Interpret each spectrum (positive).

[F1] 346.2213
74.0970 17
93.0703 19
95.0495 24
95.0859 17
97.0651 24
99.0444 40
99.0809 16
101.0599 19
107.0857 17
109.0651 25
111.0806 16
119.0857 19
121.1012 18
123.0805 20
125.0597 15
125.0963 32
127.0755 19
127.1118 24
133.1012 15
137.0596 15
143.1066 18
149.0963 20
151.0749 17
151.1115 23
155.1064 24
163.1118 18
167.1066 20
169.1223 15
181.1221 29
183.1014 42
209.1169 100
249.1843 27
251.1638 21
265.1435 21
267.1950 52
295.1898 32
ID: C17H32NO6+; most likely C17H28O6 as [M+NH4]+. No structure assigned. This scan alone may not settle the call. RT = 171 s.
Fragment ions: m/z 93.0703 C7H9+; m/z 95.0495 C6H7O+; m/z 95.0859 C7H11+; m/z 97.0651 C6H9O+; m/z 99.0444 C5H7O2+; m/z 99.0809 C6H11O+; m/z 101.0599 C5H9O2+; m/z 107.0857 C8H11+; m/z 109.0651 C7H9O+; m/z 111.0806 C7H11O+; m/z 119.0857 C9H11+; m/z 121.1012 C9H13+; m/z 123.0805 C8H11O+; m/z 125.0597 C7H9O2+; m/z 125.0963 C8H13O+; m/z 127.0755 C7H11O2+; m/z 127.1118 C8H15O+; m/z 133.1012 C10H13+; m/z 137.0596 C8H9O2+; m/z 143.1066 C8H15O2+; m/z 149.0963 C10H13O+; m/z 151.0749 C9H11O2+; m/z 151.1115 C10H15O+; m/z 155.1064 C9H15O2+; m/z 163.1118 C11H15O+; m/z 167.1066 C10H15O2+; m/z 169.1223 C10H17O2+; m/z 181.1221 C11H17O2+; m/z 183.1014 C10H15O3+; m/z 249.1843 C16H25O2+ loss of CH7NO4; m/z 251.1638 C15H23O3+ loss of C2H9NO3; m/z 265.1435 C15H21O4+ loss of C2H11NO2; m/z 267.1950 C16H27O3+ loss of CH5NO3

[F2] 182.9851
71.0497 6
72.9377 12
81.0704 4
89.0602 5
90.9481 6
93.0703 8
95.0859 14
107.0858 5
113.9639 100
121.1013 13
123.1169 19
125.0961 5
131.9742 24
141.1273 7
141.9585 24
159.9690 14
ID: Likely inorganic or metal-containing ion. RT = 171 s

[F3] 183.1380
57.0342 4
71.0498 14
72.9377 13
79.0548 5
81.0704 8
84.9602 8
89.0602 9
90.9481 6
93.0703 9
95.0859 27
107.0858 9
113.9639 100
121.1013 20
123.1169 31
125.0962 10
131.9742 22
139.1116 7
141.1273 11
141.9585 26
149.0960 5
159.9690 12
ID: C11H19O2+; most likely C11H18O2 as [M+H]+. No structure assigned. Much of the strong signal is not assigned to this ion. RT = 172 s

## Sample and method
Organism or sample type: Homo sapiens
Mass spectrometer: Q Exactive
Study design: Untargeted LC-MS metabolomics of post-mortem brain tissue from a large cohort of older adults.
Sample metadata: material: brain tissue
Study: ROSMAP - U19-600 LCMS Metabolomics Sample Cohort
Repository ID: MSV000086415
